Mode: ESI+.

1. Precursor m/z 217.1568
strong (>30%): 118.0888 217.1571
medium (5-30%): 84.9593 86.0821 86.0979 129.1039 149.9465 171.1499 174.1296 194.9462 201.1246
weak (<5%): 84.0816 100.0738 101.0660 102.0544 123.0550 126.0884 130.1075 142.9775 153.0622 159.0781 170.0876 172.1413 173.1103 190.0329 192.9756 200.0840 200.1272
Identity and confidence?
Ion formula probably C10H21N2O3+. A better scan would help confirm this. It comes off at 23 s.

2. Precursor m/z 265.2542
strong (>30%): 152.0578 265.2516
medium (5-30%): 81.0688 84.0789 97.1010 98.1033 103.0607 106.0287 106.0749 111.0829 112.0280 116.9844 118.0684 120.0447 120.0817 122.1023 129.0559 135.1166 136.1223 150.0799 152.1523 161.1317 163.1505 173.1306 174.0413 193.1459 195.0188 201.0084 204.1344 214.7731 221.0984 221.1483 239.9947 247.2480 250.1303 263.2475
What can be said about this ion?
Small ions: 163.1505 C12H19+, 97.1010 C7H13+. It comes off at 84 s.

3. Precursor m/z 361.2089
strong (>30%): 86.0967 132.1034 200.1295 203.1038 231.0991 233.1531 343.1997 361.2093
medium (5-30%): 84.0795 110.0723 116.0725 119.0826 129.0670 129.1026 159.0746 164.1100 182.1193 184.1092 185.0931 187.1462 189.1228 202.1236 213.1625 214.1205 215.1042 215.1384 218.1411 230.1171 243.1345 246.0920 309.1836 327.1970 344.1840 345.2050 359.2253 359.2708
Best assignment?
Ion formula probably C15H29N4O6+. This ion alone may not settle the call. It comes off at 115 s.
Peaks: 84.0795 = C5H10N+; 86.0967 = C5H12N+; 110.0723 = C5H8N3+; 116.0725 = C5H10NO2+; 119.0826 = C4H11N2O2+; 129.0670 = C5H9N2O2+; 129.1026 = C6H13N2O+; 132.1034 = C6H14NO2+; 182.1193 = C10H16NO2+; 184.1092 = C8H14N3O2+; 185.0931 = C8H13N2O3+; 187.1462 = C9H19N2O2+; 189.1228 = C8H17N2O3+; 200.1295 = C10H18NO3+; 202.1236 = C13H16NO+; 203.1038 = C8H15N2O4+; 213.1625 = C11H21N2O2+; 214.1205 = C9H16N3O3+; 215.1042 = C9H15N2O4+; 215.1384 = C10H19N2O3+; 218.1411 = C10H20NO4+; 230.1171 = C14H16NO2+; 231.0991 = C9H15N2O5+; 243.1345 = C11H19N2O4+; 343.1997 = C15H27N4O5+; 344.1840 = C15H26N3O6+; 361.2093 = precursor

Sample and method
Sample origin: Mus musculus
Instrument: maXis
Study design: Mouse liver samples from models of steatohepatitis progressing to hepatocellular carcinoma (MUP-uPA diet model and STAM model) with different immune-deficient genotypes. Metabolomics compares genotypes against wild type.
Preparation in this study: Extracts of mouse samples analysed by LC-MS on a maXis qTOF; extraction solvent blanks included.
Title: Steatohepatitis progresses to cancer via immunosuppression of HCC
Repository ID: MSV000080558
